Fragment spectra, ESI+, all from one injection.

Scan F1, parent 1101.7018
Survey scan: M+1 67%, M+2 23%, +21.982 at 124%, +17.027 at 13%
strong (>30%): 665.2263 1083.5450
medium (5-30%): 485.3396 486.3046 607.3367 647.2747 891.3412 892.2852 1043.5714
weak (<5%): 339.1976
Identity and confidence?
Tentatively Aureobasidin A, CCC(C)C1NC(=O)C2CCCN2C(=O)C(Cc2ccccc2)N(C)C(=O)C(Cc2ccccc2)NC(=O)C(C(C)C)N(C)C(=O)C(C(C)CC)OC(=O)C(C(C)(C)O)N(C)C(=O)C(CC(C)C)NC(=O)C(C(C)C)N(C)C1=O or a related isomer (C60H92N8O11, [M+H]+). This scan alone may not settle the call. Observed at 56.5 min. Collision energy 35.
Ranked candidates for C60H92N8O11 [M+H]+: Aureobasidin A, CCC(C)C1NC(=O)C2CCCN2C(=O)C(Cc2ccccc2)N(C)C(=O)C(Cc2ccccc2)NC(=O)C(C(C)C)N(C)C(=O)C(C(C)CC)OC(=O)C(C(C)(C)O)N(C)C(=O)C(CC(C)C)NC(=O)C(C(C)C)N(C)C1=O 52%; CCC(C)C1OC(=O)C(C(C)(C)O)N(C)C(=O)C(CC(C)C)NC(=O)C(C(C)C)N(C)C(=O)C(CC(C)C)NC(=O)C2CCCN2C(=O)C(Cc2ccccc2)N(C)C(=O)C(Cc2ccccc2)NC(=O)C(C(C)C)N(C)C1=O 8%; CCC(C)C1N=C(O)C2CCCN2C(=O)C(C(O)c2ccccc2)N(C)C(=O)C(Cc2ccccc2)N=C(O)C(C(C)C)N(C)C(=O)C(C(C)CC)OC(=O)C(C(C)C)N(C)C(=O)C(CC(C)C)N=C(O)C(C(C)C)N(C)C1=O 5%; CCC(C)C1NC(=O)C2CCCN2C(=O)C(Cc2ccccc2)N(C)C(=O)C(Cc2ccccc2)NC(=O)C(C(C)C)N(C)C(=O)C(C(C)CC)OC(=O)C(C(O)CC)N(C)C(=O)C(CC(C)C)NC(=O)C(C(C)C)N(C)C1=O 4%; CCC(C)C1NC(=O)C2CCCN2C(=O)C(Cc2ccccc2)N(C)C(=O)C(Cc2ccccc2)NC(=O)C(C(C)C)N(C)C(=O)C(C(C)CC)OC(=O)C(C(C)CO)N(C)C(=O)C(CC(C)C)NC(=O)C(C(C)C)N(C)C1=O 4%; not listed 27%

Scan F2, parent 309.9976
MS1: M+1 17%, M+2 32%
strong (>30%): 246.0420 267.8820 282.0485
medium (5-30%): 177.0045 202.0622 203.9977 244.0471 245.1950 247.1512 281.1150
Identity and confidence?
Likely inorganic or metal-containing ion. This scan alone may not settle the call. Observed at 56.4 min. Collision energy 35.

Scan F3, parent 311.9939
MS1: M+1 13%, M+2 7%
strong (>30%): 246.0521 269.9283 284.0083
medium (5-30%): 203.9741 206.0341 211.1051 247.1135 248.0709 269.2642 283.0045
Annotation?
Likely inorganic or metal-containing ion. This scan alone may not settle the call. Observed at 56.5 min. Collision energy 35.

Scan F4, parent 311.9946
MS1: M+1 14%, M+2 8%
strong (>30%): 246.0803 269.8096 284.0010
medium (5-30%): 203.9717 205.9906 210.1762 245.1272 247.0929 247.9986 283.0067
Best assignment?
Likely inorganic or metal-containing ion. This scan alone may not settle the call. Observed at 56.5 min. Collision energy 35.

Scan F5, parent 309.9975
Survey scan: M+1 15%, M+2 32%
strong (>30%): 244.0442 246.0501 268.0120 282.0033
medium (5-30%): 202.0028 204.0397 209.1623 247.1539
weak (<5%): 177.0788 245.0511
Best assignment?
Likely inorganic or metal-containing ion. This scan alone may not settle the call. Observed at 56.4 min. Collision energy 35.

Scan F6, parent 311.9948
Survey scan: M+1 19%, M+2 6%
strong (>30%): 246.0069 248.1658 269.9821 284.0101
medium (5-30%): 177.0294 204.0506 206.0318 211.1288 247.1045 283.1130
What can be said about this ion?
Likely inorganic or metal-containing ion. This scan alone may not settle the call. Observed at 56.4 min. Collision energy 35.

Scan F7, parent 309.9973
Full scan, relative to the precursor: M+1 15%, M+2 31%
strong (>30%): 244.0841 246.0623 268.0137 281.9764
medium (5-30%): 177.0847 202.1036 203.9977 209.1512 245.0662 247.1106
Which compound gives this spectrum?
Likely inorganic or metal-containing ion. This scan alone may not settle the call. Observed at 56.5 min. Collision energy 35.

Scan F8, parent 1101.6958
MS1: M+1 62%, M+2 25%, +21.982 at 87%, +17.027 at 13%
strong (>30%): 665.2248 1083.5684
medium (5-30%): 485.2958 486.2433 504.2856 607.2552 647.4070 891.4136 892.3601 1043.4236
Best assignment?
Tentatively Aureobasidin A, CCC(C)C1NC(=O)C2CCCN2C(=O)C(Cc2ccccc2)N(C)C(=O)C(Cc2ccccc2)NC(=O)C(C(C)C)N(C)C(=O)C(C(C)CC)OC(=O)C(C(C)(C)O)N(C)C(=O)C(CC(C)C)NC(=O)C(C(C)C)N(C)C1=O or a related isomer (C60H92N8O11, [M+H]+). This scan alone may not settle the call. Observed at 56.5 min. Collision energy 35.
Ranked candidates for C60H92N8O11 [M+H]+: Aureobasidin A, CCC(C)C1NC(=O)C2CCCN2C(=O)C(Cc2ccccc2)N(C)C(=O)C(Cc2ccccc2)NC(=O)C(C(C)C)N(C)C(=O)C(C(C)CC)OC(=O)C(C(C)(C)O)N(C)C(=O)C(CC(C)C)NC(=O)C(C(C)C)N(C)C1=O 52%; CCC(C)C1OC(=O)C(C(C)(C)O)N(C)C(=O)C(CC(C)C)NC(=O)C(C(C)C)N(C)C(=O)C(CC(C)C)NC(=O)C2CCCN2C(=O)C(Cc2ccccc2)N(C)C(=O)C(Cc2ccccc2)NC(=O)C(C(C)C)N(C)C1=O 8%; CCC(C)C1N=C(O)C2CCCN2C(=O)C(C(O)c2ccccc2)N(C)C(=O)C(Cc2ccccc2)N=C(O)C(C(C)C)N(C)C(=O)C(C(C)CC)OC(=O)C(C(C)C)N(C)C(=O)C(CC(C)C)N=C(O)C(C(C)C)N(C)C1=O 5%; CCC(C)C1NC(=O)C2CCCN2C(=O)C(Cc2ccccc2)N(C)C(=O)C(Cc2ccccc2)NC(=O)C(C(C)C)N(C)C(=O)C(C(C)CC)OC(=O)C(C(O)CC)N(C)C(=O)C(CC(C)C)NC(=O)C(C(C)C)N(C)C1=O 4%; CCC(C)C1NC(=O)C2CCCN2C(=O)C(Cc2ccccc2)N(C)C(=O)C(Cc2ccccc2)NC(=O)C(C(C)C)N(C)C(=O)C(C(C)CC)OC(=O)C(C(C)CO)N(C)C(=O)C(CC(C)C)NC(=O)C(C(C)C)N(C)C1=O 4%; not listed 27%

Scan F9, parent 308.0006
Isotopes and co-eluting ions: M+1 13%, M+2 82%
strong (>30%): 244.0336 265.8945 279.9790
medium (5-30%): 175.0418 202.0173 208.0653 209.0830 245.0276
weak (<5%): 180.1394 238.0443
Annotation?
Likely inorganic or metal-containing ion. This scan alone may not settle the call. Observed at 56.4 min. Collision energy 35.

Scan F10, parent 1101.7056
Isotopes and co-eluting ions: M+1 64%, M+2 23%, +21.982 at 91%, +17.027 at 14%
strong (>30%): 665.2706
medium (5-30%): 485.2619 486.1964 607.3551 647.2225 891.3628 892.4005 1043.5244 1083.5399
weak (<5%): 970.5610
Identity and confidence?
Tentatively Aureobasidin A, CCC(C)C1NC(=O)C2CCCN2C(=O)C(Cc2ccccc2)N(C)C(=O)C(Cc2ccccc2)NC(=O)C(C(C)C)N(C)C(=O)C(C(C)CC)OC(=O)C(C(C)(C)O)N(C)C(=O)C(CC(C)C)NC(=O)C(C(C)C)N(C)C1=O or a related isomer (C60H92N8O11, [M+H]+). This scan alone may not settle the call. Observed at 56.4 min. Collision energy 35.
Ranked candidates for C60H92N8O11 [M+H]+: Aureobasidin A, CCC(C)C1NC(=O)C2CCCN2C(=O)C(Cc2ccccc2)N(C)C(=O)C(Cc2ccccc2)NC(=O)C(C(C)C)N(C)C(=O)C(C(C)CC)OC(=O)C(C(C)(C)O)N(C)C(=O)C(CC(C)C)NC(=O)C(C(C)C)N(C)C1=O 52%; CCC(C)C1OC(=O)C(C(C)(C)O)N(C)C(=O)C(CC(C)C)NC(=O)C(C(C)C)N(C)C(=O)C(CC(C)C)NC(=O)C2CCCN2C(=O)C(Cc2ccccc2)N(C)C(=O)C(Cc2ccccc2)NC(=O)C(C(C)C)N(C)C1=O 11%; CCC(C)C1NC(=O)C2CCCN2C(=O)C(Cc2ccccc2)N(C)C(=O)C(Cc2ccccc2)NC(=O)C(C(C)C)N(C)C(=O)C(C(C)CC)OC(=O)C(C(O)CC)N(C)C(=O)C(CC(C)C)NC(=O)C(C(C)C)N(C)C1=O 3%; CCC(C)C1NC(=O)C2CCCN2C(=O)C(Cc2ccccc2)N(C)C(=O)C(Cc2ccccc2)NC(=O)C(C(C)C)N(C)C(=O)C(C(C)CC)OC(=O)C(C(C)CO)N(C)C(=O)C(CC(C)C)NC(=O)C(C(C)C)N(C)C1=O 3%; not listed 31%

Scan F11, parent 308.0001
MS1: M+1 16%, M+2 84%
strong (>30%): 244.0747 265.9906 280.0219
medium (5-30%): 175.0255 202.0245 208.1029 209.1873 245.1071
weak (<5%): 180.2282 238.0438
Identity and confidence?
Likely inorganic or metal-containing ion. This scan alone may not settle the call. Observed at 56.5 min. Collision energy 35.

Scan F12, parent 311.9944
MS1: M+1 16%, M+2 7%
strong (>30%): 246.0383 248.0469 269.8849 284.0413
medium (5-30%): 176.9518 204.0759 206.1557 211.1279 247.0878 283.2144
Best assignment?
Likely inorganic or metal-containing ion. This scan alone may not settle the call. Observed at 56.5 min. Collision energy 35.

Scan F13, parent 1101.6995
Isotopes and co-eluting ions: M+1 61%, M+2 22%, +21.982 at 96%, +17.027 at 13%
strong (>30%): 647.2399 665.2816 [C34H41N4O10+] 1083.6099
medium (5-30%): 339.2846 485.2745 486.2912 607.3121 891.3918 892.4275 1043.5498
What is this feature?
Tentatively Aureobasidin A, CCC(C)C1NC(=O)C2CCCN2C(=O)C(Cc2ccccc2)N(C)C(=O)C(Cc2ccccc2)NC(=O)C(C(C)C)N(C)C(=O)C(C(C)CC)OC(=O)C(C(C)(C)O)N(C)C(=O)C(CC(C)C)NC(=O)C(C(C)C)N(C)C1=O or a related isomer (C60H92N8O11, [M+H]+). This scan alone may not settle the call. Observed at 56.5 min. Collision energy 35.
Ranked candidates for C60H92N8O11 [M+H]+: Aureobasidin A, CCC(C)C1NC(=O)C2CCCN2C(=O)C(Cc2ccccc2)N(C)C(=O)C(Cc2ccccc2)NC(=O)C(C(C)C)N(C)C(=O)C(C(C)CC)OC(=O)C(C(C)(C)O)N(C)C(=O)C(CC(C)C)NC(=O)C(C(C)C)N(C)C1=O 52%; CCC(C)C1OC(=O)C(C(C)(C)O)N(C)C(=O)C(CC(C)C)NC(=O)C(C(C)C)N(C)C(=O)C(CC(C)C)NC(=O)C2CCCN2C(=O)C(Cc2ccccc2)N(C)C(=O)C(Cc2ccccc2)NC(=O)C(C(C)C)N(C)C1=O 8%; CCC(C)C1N=C(O)C2CCCN2C(=O)C(C(O)c2ccccc2)N(C)C(=O)C(Cc2ccccc2)N=C(O)C(C(C)C)N(C)C(=O)C(C(C)CC)OC(=O)C(C(C)C)N(C)C(=O)C(CC(C)C)N=C(O)C(C(C)C)N(C)C1=O 5%; CCC(C)C1NC(=O)C2CCCN2C(=O)C(Cc2ccccc2)N(C)C(=O)C(Cc2ccccc2)NC(=O)C(C(C)C)N(C)C(=O)C(C(C)CC)OC(=O)C(C(O)CC)N(C)C(=O)C(CC(C)C)NC(=O)C(C(C)C)N(C)C1=O 4%; CCC(C)C1NC(=O)C2CCCN2C(=O)C(Cc2ccccc2)N(C)C(=O)C(Cc2ccccc2)NC(=O)C(C(C)C)N(C)C(=O)C(C(C)CC)OC(=O)C(C(C)CO)N(C)C(=O)C(CC(C)C)NC(=O)C(C(C)C)N(C)C1=O 4%; not listed 27%

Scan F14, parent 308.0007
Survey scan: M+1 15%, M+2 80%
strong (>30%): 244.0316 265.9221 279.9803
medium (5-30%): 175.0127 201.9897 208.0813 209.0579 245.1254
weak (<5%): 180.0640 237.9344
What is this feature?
Likely inorganic or metal-containing ion. This scan alone may not settle the call. Observed at 56.5 min. Collision energy 35.

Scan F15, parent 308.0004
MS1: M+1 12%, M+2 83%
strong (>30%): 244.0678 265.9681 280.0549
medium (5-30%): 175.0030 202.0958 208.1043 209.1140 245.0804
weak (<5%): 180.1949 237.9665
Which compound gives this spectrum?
Likely inorganic or metal-containing ion. This scan alone may not settle the call. Observed at 56.5 min. Collision energy 35.

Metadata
Source given for the study: Brassica oleracea var. capitata
Mass spectrometer: LTQ-FT (Thermo Fisher Scientific)
This injection: tissue: leaf; organism: Brassica oleracea var. capitata; cultivar: Kanroku
Data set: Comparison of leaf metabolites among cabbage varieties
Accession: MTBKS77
